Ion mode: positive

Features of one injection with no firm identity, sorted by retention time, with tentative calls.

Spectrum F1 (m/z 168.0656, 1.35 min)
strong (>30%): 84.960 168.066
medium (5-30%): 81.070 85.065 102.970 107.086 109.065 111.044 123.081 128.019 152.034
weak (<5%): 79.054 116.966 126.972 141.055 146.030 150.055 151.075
Fragments: 152.034 C7H6NO3+, 109.065 C7H9O+, 81.070 C6H9+. C8H10NO3+; most likely C8H9NO3 as [M+H]+. No structure assigned.

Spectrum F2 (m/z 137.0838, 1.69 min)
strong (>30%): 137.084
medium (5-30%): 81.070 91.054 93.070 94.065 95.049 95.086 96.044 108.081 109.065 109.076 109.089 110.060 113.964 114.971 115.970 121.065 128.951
Neutral losses: CO to 109.089. Low-mass fragments fit 110.060 C6H8NO+, 109.076 C6H9N2+, 108.081 C7H10N+, 96.044 C5H6NO+, 95.049 C6H7O+, 94.065 C6H8N+, 91.054 C7H7+, 81.070 C6H9+. No formula scored well. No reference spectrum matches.

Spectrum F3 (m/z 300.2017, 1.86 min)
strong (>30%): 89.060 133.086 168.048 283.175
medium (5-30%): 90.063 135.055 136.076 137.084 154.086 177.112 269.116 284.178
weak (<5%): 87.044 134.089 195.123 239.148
Neutral losses: NH3 to 283.175. Assigned ions: 283.175 C12H27O7+, 154.086 C8H12NO2+, 133.086 C6H13O3+, 89.060 C4H9O2+. [M+NH4]+ of C12H26O7, probably Hexaethylene glycol, OCCOCCOCCOCCOCCOCCO. Class: Organooxygen compounds. Estimated probability 0.81.
Candidates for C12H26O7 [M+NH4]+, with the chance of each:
  Hexaethylene glycol, OCCOCCOCCOCCOCCOCCO (81%)
  not listed (19%)

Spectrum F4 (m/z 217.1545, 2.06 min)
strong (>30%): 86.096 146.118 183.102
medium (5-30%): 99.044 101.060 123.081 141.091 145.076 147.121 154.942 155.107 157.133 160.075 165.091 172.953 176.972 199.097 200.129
Neutral losses: C2H4O2 to 157.133. C10H21N2O3+; most likely C10H20N2O3 as [M+H]+. No structure assigned. Estimated probability 0.77.

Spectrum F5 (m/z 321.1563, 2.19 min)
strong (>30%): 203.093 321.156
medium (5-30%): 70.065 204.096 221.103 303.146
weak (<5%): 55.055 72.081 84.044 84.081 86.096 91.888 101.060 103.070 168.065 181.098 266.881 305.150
Neutral losses: H2O to 303.146. Low-mass fragments fit 101.060 C5H9O2+, 86.096 C5H12N+, 84.081 C5H10N+, 84.044 C4H6NO+, 72.081 C4H10N+, 70.065 C4H8N+, 55.055 C4H7+. Tentative formulas, best first: C15H21N4O4+ 0.48. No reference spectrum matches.

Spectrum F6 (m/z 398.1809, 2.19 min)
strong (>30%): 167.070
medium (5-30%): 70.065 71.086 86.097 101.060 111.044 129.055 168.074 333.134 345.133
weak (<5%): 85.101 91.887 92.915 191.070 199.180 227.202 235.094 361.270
C19H28NO8+; most likely C19H27NO8 as [M+H]+. No structure assigned. Estimated probability 0.79.

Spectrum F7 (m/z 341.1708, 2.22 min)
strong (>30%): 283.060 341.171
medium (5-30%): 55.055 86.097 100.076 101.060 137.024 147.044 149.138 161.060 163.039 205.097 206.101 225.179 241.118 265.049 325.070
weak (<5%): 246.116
C16H25N2O6+; most likely C16H24N2O6 as [M+H]+. No structure assigned. A better scan would help confirm this. Estimated probability 0.80.
Candidates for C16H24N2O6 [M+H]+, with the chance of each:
  Miridesap, O=C(O)C1CCCN1C(=O)CCCCC(=O)N1CCCC1C(=O)O (41%)
  not listed (59%)

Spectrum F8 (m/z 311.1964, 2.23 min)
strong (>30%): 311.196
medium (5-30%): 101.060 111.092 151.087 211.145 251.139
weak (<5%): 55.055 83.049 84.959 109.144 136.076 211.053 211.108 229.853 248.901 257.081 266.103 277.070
Peaks explained: 251.139 C13H19N2O3+, 211.145 C11H19N2O2+, 151.087 C8H11N2O+, 101.060 C5H9O2+. Tentative composition C16H27N2O4+. Estimated probability 0.79.

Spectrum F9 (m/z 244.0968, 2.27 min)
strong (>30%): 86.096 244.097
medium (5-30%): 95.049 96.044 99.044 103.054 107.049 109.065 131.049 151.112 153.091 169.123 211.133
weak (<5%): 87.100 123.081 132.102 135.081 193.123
Fragment formulas: 131.049 C9H7O+, 107.049 C7H7O+, 103.054 C8H7+, 99.044 C5H7O2+, 96.044 C5H6NO+, 95.049 C6H7O+. Tentative composition C14H14NO3+.

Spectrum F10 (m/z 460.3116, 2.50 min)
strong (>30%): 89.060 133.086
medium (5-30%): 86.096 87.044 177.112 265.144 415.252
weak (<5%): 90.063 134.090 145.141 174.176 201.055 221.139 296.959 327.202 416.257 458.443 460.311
Assigned ions: 177.112 C8H17O4+, 133.086 C6H13O3+, 89.060 C4H9O2+, 87.044 C4H7O2+. [M+NH4]+ of C20H42O10; best candidate, uncertain: PEG-10EO, CCOCCOCCOCCOCCOCCOCCOCCOCCOCCO. Class: Organooxygen compounds. Estimated probability 0.53.
Candidates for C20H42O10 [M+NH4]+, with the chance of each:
  PEG-10EO, CCOCCOCCOCCOCCOCCOCCOCCOCCOCCO (53%)
  not listed (47%)

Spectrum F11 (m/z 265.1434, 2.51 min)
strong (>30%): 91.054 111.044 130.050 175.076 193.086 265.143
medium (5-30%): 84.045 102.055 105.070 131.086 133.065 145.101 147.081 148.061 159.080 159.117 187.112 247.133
Neutral losses: H2O to 247.133. Main product ions: 193.086 C11H13O3+, 175.076 C11H11O2+, 111.044 C6H7O2+, 91.054 C7H7+. C15H21O4+; most likely C15H20O4 as [M+H]+. No structure assigned. Estimated probability 0.84.

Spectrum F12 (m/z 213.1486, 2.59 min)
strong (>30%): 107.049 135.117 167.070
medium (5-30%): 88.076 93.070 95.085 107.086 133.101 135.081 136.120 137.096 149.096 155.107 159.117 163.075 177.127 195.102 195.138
Neutral losses: H2O to 195.138, 2 H2O to 177.127, 3 H2O to 159.117. C12H21O3+; most likely C12H20O3 as [M+H]+. No structure assigned. Estimated probability 0.94.

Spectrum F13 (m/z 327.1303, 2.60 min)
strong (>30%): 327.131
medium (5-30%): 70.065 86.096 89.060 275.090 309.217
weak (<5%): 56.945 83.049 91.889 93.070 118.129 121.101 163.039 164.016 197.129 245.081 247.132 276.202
C16H20N2NaO4+; most likely C16H20N2O4 as [M+Na]+. No structure assigned. Another ion of the same compound would help confirm this. Estimated probability 0.78.

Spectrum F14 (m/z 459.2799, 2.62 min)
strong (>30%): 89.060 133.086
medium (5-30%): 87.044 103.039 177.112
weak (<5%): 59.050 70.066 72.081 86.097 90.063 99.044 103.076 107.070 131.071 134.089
[M+H]+ of C20H42O11, probably decaethylene glycol, OCCOCCOCCOCCOCCOCCOCCOCCOCCOCCO. Class: Organooxygen compounds. Estimated probability 0.78.
Candidates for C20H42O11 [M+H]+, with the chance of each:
  decaethylene glycol, OCCOCCOCCOCCOCCOCCOCCOCCOCCOCCO (78%)
  not listed (22%)

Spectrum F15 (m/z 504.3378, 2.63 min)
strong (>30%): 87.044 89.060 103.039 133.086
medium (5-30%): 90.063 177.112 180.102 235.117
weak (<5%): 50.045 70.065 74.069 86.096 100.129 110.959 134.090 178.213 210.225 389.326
C22H50NO11+; most likely C22H46O11 as [M+NH4]+. No structure assigned. Class: Organooxygen compounds. Estimated probability 0.73.
Candidates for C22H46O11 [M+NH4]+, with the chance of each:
  CCOCCOCCOCCOCCOCCOCCOCCOCCOCCOCCO (30%)
  not listed (70%)

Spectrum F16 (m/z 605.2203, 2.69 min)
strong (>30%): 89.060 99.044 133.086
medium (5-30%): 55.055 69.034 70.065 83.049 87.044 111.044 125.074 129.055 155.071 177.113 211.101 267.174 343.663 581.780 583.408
Tentatively Lyoniresinol 9'-glucoside, COc1cc(C2c3c(cc(OC)c(O)c3OC)CC(CO)C2COC2OC(CO)C(O)C(O)C2O)cc(OC)c1O or a related isomer (C28H38O13, [M+Na]+). Class: Lignan glycosides. Another ion of the same compound would help confirm this. Estimated probability 0.63.

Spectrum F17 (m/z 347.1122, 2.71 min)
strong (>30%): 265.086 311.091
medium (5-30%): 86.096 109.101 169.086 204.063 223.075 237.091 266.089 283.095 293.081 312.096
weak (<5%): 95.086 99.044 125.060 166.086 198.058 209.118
Neutral losses: 2 H2O to 311.091. Assigned ions: 311.091 C18H15O5+, 265.086 C17H13O3+. C18H19O7+; most likely C18H18O7 as [M+H]+. No structure assigned. Estimated probability 0.85.

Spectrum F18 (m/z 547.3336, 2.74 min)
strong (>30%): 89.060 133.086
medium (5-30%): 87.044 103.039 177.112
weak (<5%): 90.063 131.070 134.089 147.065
[M+H]+ of C24H50O13, probably dodecaethylene glycol, OCCOCCOCCOCCOCCOCCOCCOCCOCCOCCOCCOCCO. Class: Organooxygen compounds. Estimated probability 0.83.
Candidates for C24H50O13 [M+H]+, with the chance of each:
  dodecaethylene glycol, OCCOCCOCCOCCOCCOCCOCCOCCOCCOCCOCCOCCO (83%)
  not listed (17%)

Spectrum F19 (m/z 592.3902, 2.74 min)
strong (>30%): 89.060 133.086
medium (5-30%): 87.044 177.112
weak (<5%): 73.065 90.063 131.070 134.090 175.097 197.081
C26H58NO13+; most likely C26H54O13 as [M+NH4]+. No structure assigned. Class: Organooxygen compounds. Estimated probability 0.77.
Candidates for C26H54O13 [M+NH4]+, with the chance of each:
  CCOCCOCCOCCOCCOCCOCCOCCOCCOCCOCCOCCOCCO (43%)
  OCCOCCOCCOCCOCCOCCCCOCCOCCOCCOCCOCCOCCO (5%)
  not listed (52%)

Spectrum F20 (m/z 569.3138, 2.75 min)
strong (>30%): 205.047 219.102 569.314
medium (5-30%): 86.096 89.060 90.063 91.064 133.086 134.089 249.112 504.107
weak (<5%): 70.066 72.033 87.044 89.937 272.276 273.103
Low-mass fragments fit 133.086 C6H13O3+, 89.060 C4H9O2+, 87.044 C4H7O2+, 86.096 C5H12N+, 70.066 C4H8N+. No formula scored well. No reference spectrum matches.

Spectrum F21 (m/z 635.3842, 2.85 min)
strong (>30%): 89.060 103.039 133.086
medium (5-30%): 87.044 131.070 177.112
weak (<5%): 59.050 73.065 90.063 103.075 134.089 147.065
Main product ions: 133.086 C6H13O3+, 89.060 C4H9O2+. [M+H]+ of C28H58O15, probably HO-PEG14-OH, OCCOCCOCCOCCOCCOCCOCCOCCOCCOCCOCCOCCOCCOCCO. Class: Organooxygen compounds. Estimated probability 0.81.
Candidates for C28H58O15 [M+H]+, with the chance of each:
  HO-PEG14-OH, OCCOCCOCCOCCOCCOCCOCCOCCOCCOCCOCCOCCOCCOCCO (81%)
  not listed (19%)

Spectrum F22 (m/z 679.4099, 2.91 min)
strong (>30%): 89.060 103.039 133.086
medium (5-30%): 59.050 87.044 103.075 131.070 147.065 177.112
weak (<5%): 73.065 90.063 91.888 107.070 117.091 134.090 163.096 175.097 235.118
[M+H]+ of C30H62O16, probably HO-PEG15-OH, OCCOCCOCCOCCOCCOCCOCCOCCOCCOCCOCCOCCOCCOCCOCCO. Class: Organooxygen compounds. Estimated probability 0.82.
Candidates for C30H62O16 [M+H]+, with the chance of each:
  HO-PEG15-OH, OCCOCCOCCOCCOCCOCCOCCOCCOCCOCCOCCOCCOCCOCCOCCO (82%)
  not listed (18%)

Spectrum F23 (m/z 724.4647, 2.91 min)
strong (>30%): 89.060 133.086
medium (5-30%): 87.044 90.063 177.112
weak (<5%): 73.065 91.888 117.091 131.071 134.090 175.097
Low-mass fragments fit 133.086 C6H13O3+, 89.060 C4H9O2+, 87.044 C4H7O2+. Tentative formulas, best first: C39H66NO11+ 0.12. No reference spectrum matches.

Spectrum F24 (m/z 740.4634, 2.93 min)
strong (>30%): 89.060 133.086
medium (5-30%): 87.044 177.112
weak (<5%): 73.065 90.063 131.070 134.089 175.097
[M+NH4]+ of C32H66O17, probably HO-PEG16-OH, OCCOCCOCCOCCOCCOCCOCCOCCOCCOCCOCCOCCOCCOCCOCCOCCO. Class: Organooxygen compounds. Estimated probability 0.84.
Candidates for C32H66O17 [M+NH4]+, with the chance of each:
  HO-PEG16-OH, OCCOCCOCCOCCOCCOCCOCCOCCOCCOCCOCCOCCOCCOCCOCCOCCO (84%)
  not listed (16%)

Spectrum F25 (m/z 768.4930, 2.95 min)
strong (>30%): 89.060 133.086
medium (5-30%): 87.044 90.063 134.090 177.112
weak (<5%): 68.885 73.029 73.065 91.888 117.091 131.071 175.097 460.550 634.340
Fragment formulas: 133.086 C6H13O3+, 89.060 C4H9O2+, 87.044 C4H7O2+. C34H74NO17+; most likely C34H70O17 as [M+NH4]+. No structure assigned. Class: Organooxygen compounds. Estimated probability 0.81.
Candidates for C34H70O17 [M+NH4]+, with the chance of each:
  CCOCCOCCOCCOCCOCCOCCOCCOCCOCCOCCOCCOCCOCCOCCOCCOCCO (in silico) (14%)
  not listed (86%)
